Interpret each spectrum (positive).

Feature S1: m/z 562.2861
110.0733 (12), 173.0909 (20, C7H13N2O3+), 185.0941 (17), 229.0884 (21), 229.1505 (100), 230.1598 (23, C9H20N5O2+), 253.0954 (12), 258.1271 (12), 276.1651 (16, C10H22N5O4+), 314.1728 (15), 316.1351 (13, C14H22NO7+), 337.0397 (10), 345.1847 (10), 354.1777 (15), 360.1985 (19), 409.1750 (13, C15H29N4O7S+ (C9H15NO lost)), 453.1542 (10), 544.2386 (12)
ID: Likely formula C24H43N5O8S ([M+H]+, ion C24H44N5O8S+). This scan alone may not settle the call. Eluted at 2.7 min.

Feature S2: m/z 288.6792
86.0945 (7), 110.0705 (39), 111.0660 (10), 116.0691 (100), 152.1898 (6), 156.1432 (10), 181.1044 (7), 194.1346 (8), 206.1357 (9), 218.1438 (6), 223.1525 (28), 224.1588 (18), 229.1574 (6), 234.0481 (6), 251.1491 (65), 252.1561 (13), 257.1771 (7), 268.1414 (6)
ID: Small ions: 86.0945 C5H12N+. Eluted at 2.7 min.

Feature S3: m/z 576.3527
110.0597 (24, C6H8NO+), 178.1314 (48, C10H16N3+), 183.1593 (29, C9H19N4+), 208.0191 (17), 211.1433 (51, C11H19N2O2+), 213.1146 (15), 223.1520 (18), 229.1608 (16), 251.1467 (74), 268.1095 (23), 289.0894 (17), 314.1724 (16), 326.2024 (61), 327.1935 (19), 461.3245 (15), 519.7682 (17), 531.1977 (16), 576.3479 (100, C28H46N7O6+ precursor)
ID: Likely formula C28H45N7O6 ([M+H]+, ion C28H46N7O6+). This scan alone may not settle the call. Eluted at 2.7 min.
Chance of each structure for C28H45N7O6 [M+H]+: CC(C)CC(NC(=O)C1CCCN1C(=O)C(CC(C)C)NC(=O)C(N)Cc1cnc[nH]1)C(=O)N1CCCC1C(=O)O (30%); CCC(C)C(NC(=O)C1CCCN1C(=O)C(NC(=O)C(N)Cc1cnc[nH]1)C(C)CC)C(=O)N1CCCC1C(=O)O (in silico) (3%); CCC(C)C(NC(=O)C(N)Cc1cnc[nH]1)C(=O)N1CCCC1C(=O)NC(CC(C)C)C(=O)N1CCCC1C(=O)O (in silico) (3%); other (64%)

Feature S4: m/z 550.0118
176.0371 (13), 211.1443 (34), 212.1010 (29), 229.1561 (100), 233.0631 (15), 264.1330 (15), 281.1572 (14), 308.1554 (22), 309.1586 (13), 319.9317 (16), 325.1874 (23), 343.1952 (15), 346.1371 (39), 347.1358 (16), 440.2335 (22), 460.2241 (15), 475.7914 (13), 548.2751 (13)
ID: Not annotated. Eluted at 2.7 min.

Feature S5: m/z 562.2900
147.0775 (14, C5H11N2O3+), 203.0956 (12, C7H15N4OS+), 211.1371 (15, C6H19N4O4+), 229.1095 (11), 229.1551 (100, C11H21N2O3+), 230.1563 (11), 249.1100 (15), 301.0947 (10), 306.1312 (13), 317.1396 (11), 319.1105 (11, C12H19N2O8+), 319.9629 (14), 320.9187 (11), 337.0640 (15), 350.8884 (17), 354.1093 (16, C10H20N5O7S+), 544.2742 (25, C24H42N5O7S+ (H2O lost)), 560.3105 (21)
ID: Likely formula C24H43N5O8S ([M+H]+, ion C24H44N5O8S+). This scan alone may not settle the call. Eluted at 2.8 min.

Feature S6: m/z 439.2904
96.9484 (10), 101.0737 (16), 183.1466 (23, C10H19N2O+), 195.1211 (17), 211.1423 (61, C11H19N2O2+), 212.1550 (18), 213.1122 (24), 229.1528 (74, C11H21N2O3+), 230.1664 (16), 248.1043 (17), 301.0580 (10), 309.1942 (10), 319.0917 (12), 326.2109 (58, C21H28NO2+ (CH11N3O3 lost)), 327.1937 (21), 339.0430 (13), 415.0829 (16), 439.2890 (100, C22H39N4O5+ precursor)
ID: Ion formula probably C22H39N4O5+. Eluted at 2.8 min.

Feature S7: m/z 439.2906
116.0721 (6), 169.1381 (6), 173.1231 (3), 182.0815 (4, C9H12NO3+), 183.1472 (28, C10H19N2O+), 211.1413 (30), 212.1515 (9), 229.1563 (22), 230.1766 (3), 231.1702 (4, C11H23N2O3+), 235.1071 (3, C12H15N2O3+), 245.1727 (3), 280.1537 (3, C15H22NO4+ (C7H17N3O lost)), 324.2272 (15, C17H30N3O3+ (C5H9NO2 lost)), 326.2032 (5, C16H28N3O4+ (C6H11NO lost)), 342.2433 (4), 417.1562 (3), 439.2921 (100, C22H39N4O5+ precursor)
ID: Likely formula C22H38N4O5 ([M+H]+, ion C22H39N4O5+). Class: Polypeptides. This scan alone may not settle the call. Eluted at 2.9 min.
Chance of each structure for C22H38N4O5 [M+H]+: CCC(C)C(N)C(=O)N1CCCC1C(=O)NC(CC(C)C)C(=O)N1CCCC1C(=O)O (in silico) (6%); CC(C)CC(N)C(=O)N1CCCC1C(=O)NC(CC(C)C)C(=O)N1CCCC1C(=O)O (in silico) (6%); CCC(C)C(NC(=O)C1CCCN1C(=O)C(N)CC(C)C)C(=O)N1CCCC1C(=O)O (in silico) (4%); other (84%)

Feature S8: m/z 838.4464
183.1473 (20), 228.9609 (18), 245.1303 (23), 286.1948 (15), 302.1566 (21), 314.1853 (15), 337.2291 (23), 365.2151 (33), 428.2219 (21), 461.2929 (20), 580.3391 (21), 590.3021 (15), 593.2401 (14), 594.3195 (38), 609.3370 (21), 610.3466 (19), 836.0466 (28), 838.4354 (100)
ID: Likely formula C41H59N9O10 ([M+H]+, ion C41H60N9O10+). This scan alone may not settle the call. Eluted at 3.0 min.
Chance of each structure for C41H59N9O10 [M+H]+: CCC(C)C(NC(=O)C1CCCN1C(=O)CNC(=O)C1CCCN1C(=O)C(Cc1ccccc1)NC(=O)C1CCCN1)C(=O)N1CCCC1C(=O)NC(CC(N)=O)C(=O)O (31%); other (69%)

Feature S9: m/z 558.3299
116.0682 (5), 172.1158 (4), 173.0856 (5), 197.1314 (4, C15H17+), 199.1446 (7, C10H19N2O2+), 217.1327 (4), 243.0195 (4), 248.1129 (6), 263.1374 (24, C14H19N2O3+), 264.1373 (4), 306.1470 (3), 340.1536 (5, C20H22NO4+), 360.1931 (100, C19H26N3O4+ (C10H18N2O2 lost)), 361.1950 (13), 438.1920 (4), 439.1732 (4), 448.1769 (6), 459.2665 (4)
ID: Tentatively CC(C)C(N)C(=O)NC(C(=O)N1CCCC1C(=O)N1CCCC1C(=O)NC(Cc1ccccc1)C(=O)O)C(C)C or a related isomer (C29H43N5O6, [M+H]+). Class: Polypeptides. This scan alone may not settle the call. Eluted at 3.0 min.
Chance of each structure for C29H43N5O6 [M+H]+: CC(C)C(N)C(=O)NC(C(=O)N1CCCC1C(=O)N1CCCC1C(=O)NC(Cc1ccccc1)C(=O)O)C(C)C (62%); other (38%)

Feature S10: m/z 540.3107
86.0970 (3), 183.1094 (5, C4H15N4O4+), 183.1495 (4, C10H19N2O+), 200.1387 (42, C9H18N3O2+), 201.1377 (5, C13H17N2+), 215.1376 (100, C10H19N2O3+), 216.1429 (14), 217.1442 (3), 228.1348 (32), 229.1319 (5, C14H17N2O+), 294.1930 (3), 308.1985 (18), 316.1823 (9), 325.1884 (7), 391.2342 (3), 409.2443 (6), 523.2863 (3), 537.3060 (4)
ID: Ion formula probably C29H42N5O5+. Another ion of the same compound would help confirm this. Eluted at 3.0 min.

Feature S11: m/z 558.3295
178.0816 (2), 199.1477 (4, C15H19+), 249.0842 (3), 252.1421 (3), 263.1403 (37), 264.1472 (8), 265.1428 (2), 296.2032 (4, C13H30NO6+), 308.1958 (3), 360.1130 (3), 360.1924 (100, C19H26N3O4+ (C10H18N2O2 lost)), 361.1927 (21), 362.2065 (3), 387.7022 (3), 492.2622 (2), 538.3506 (2), 558.3264 (14, C29H44N5O6+ precursor)
ID: Tentatively CC(C)C(N)C(=O)NC(C(=O)N1CCCC1C(=O)N1CCCC1C(=O)NC(Cc1ccccc1)C(=O)O)C(C)C or a related isomer (C29H43N5O6, [M+H]+). Class: Polypeptides. Eluted at 3.0 min.
Chance of each structure for C29H43N5O6 [M+H]+: CC(C)C(N)C(=O)NC(C(=O)N1CCCC1C(=O)N1CCCC1C(=O)NC(Cc1ccccc1)C(=O)O)C(C)C (65%); other (35%)

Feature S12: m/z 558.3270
104.0538 (11), 133.0571 (5), 148.0576 (6), 195.1116 (5, C10H15N2O2+), 235.1084 (8), 244.1257 (9), 263.1367 (26), 264.1395 (7), 297.1280 (8, C22H17O+), 335.6650 (5), 360.1901 (100), 361.1927 (33), 362.1755 (6), 365.1928 (5), 375.1445 (5), 479.1989 (5), 510.7419 (7), 558.3218 (13, C29H44N5O6+ precursor)
ID: [M+H]+ of C29H43N5O6; probably CC(C)C(N)C(=O)NC(C(=O)N1CCCC1C(=O)N1CCCC1C(=O)NC(Cc1ccccc1)C(=O)O)C(C)C or a near isomer. This scan alone may not settle the call. Eluted at 3.1 min.
Chance of each structure for C29H43N5O6 [M+H]+: CC(C)C(N)C(=O)NC(C(=O)N1CCCC1C(=O)N1CCCC1C(=O)NC(Cc1ccccc1)C(=O)O)C(C)C (74%); other (26%)

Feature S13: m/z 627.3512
155.0811 (12, C7H11N2O2+), 173.0965 (11, C12H13O+), 210.1225 (9, C10H16N3O2+), 217.1295 (12, C8H17N4O3+), 229.1555 (77), 230.1631 (10, C14H20N3+), 242.1786 (11), 270.1448 (9), 284.1422 (12), 286.1812 (16, C18H24NO2+), 302.1497 (13), 313.1458 (12), 362.2038 (9), 383.2267 (77), 530.2911 (14, C27H40N5O6+ (C5H7NO lost)), 565.9620 (9), 574.2637 (9), 627.3458 (100, C32H47N6O7+ precursor)
ID: Likely formula C32H46N6O7 ([M+H]+, ion C32H47N6O7+). Eluted at 3.1 min.
Chance of each structure for C32H46N6O7 [M+H]+: Isoleucine, L-prolyl-phenylalanyl-prolylglycyl-prolyl-, CCC(C)C(NC(=O)C1CCCN1C(=O)CNC(=O)C1CCCN1C(=O)C(Cc1ccccc1)NC(=O)C1CCCN1)C(=O)O (44%); other (56%)

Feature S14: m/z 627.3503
130.1098 (8), 173.1306 (7, C13H17+), 217.1333 (18, C13H17N2O+), 229.1547 (43, C11H21N2O3+), 230.1491 (12, C10H20N3O3+), 235.1158 (9), 245.1227 (14, C9H17N4O4+), 252.1417 (7), 270.1452 (9), 271.1451 (8), 286.1750 (13, C13H24N3O4+), 365.1631 (7, C20H21N4O3+), 383.2308 (46), 384.2301 (24), 399.2002 (11), 436.2198 (11), 565.9713 (8), 627.3464 (100, C32H47N6O7+ precursor)
ID: Likely formula C32H46N6O7 ([M+H]+, ion C32H47N6O7+). Eluted at 3.1 min.
Chance of each structure for C32H46N6O7 [M+H]+: Isoleucine, L-prolyl-phenylalanyl-prolylglycyl-prolyl-, CCC(C)C(NC(=O)C1CCCN1C(=O)CNC(=O)C1CCCN1C(=O)C(Cc1ccccc1)NC(=O)C1CCCN1)C(=O)O (38%); other (62%)

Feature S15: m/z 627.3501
174.1344 (14, C6H16N5O+), 223.1574 (13), 229.1539 (29, C11H21N2O3+), 230.1565 (14), 235.1299 (14), 245.1213 (25), 253.1357 (13, C9H21N2O6+), 312.1985 (13), 344.1866 (18), 360.1982 (15), 383.2214 (25), 384.2347 (22), 396.2180 (12, C24H30NO4+), 487.2925 (16), 510.2695 (12, C27H36N5O5+ (C5H11NO2 lost)), 530.2999 (14, C27H40N5O6+ (C5H7NO lost)), 624.3267 (31), 627.3492 (100, C32H47N6O7+ precursor)
ID: Ion formula probably C32H47N6O7+. This scan alone may not settle the call. Eluted at 3.2 min.
Chance of each structure for C32H46N6O7 [M+H]+: Isoleucine, L-prolyl-phenylalanyl-prolylglycyl-prolyl-, CCC(C)C(NC(=O)C1CCCN1C(=O)CNC(=O)C1CCCN1C(=O)C(Cc1ccccc1)NC(=O)C1CCCN1)C(=O)O (24%); other (76%)

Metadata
Species: Staphylococcus aureus
Instrument: maXis
Sample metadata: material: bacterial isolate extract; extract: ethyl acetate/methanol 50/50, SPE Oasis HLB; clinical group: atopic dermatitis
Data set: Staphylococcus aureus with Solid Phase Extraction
Tags: metabolomics, LC-MS
MassIVE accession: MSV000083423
